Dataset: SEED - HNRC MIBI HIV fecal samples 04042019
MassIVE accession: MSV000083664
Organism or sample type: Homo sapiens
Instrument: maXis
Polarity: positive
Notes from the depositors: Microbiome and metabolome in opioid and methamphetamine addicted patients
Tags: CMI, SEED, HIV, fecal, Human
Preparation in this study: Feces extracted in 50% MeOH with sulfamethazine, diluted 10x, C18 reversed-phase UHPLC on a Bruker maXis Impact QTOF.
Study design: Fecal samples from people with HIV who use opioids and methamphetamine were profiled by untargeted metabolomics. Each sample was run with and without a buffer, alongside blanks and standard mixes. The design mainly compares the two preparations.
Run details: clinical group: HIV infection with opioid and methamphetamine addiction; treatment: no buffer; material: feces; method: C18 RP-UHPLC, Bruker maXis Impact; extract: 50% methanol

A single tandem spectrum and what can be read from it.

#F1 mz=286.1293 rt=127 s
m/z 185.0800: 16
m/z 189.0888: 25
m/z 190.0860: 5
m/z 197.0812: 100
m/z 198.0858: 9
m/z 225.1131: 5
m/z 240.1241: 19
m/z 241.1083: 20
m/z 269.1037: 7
Tentative composition C14H16N5O2+. Another ion of the same compound would help confirm this. (p = 0.77).
Annotated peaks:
- 185.0800 = C10H9N4+
- 190.0860 = C11H12NO2+ (C3H4N4 lost)
- 197.0812 = C11H9N4+ (C3H7NO2 lost)
- 225.1131 = C13H13N4+ (CH3NO2 lost)
- 240.1241 = C13H14N5+ (CH2O2 lost)
- 241.1083 = C13H13N4O+ (CH3NO lost)
- 269.1037 = C14H13N4O2+ (NH3 lost)
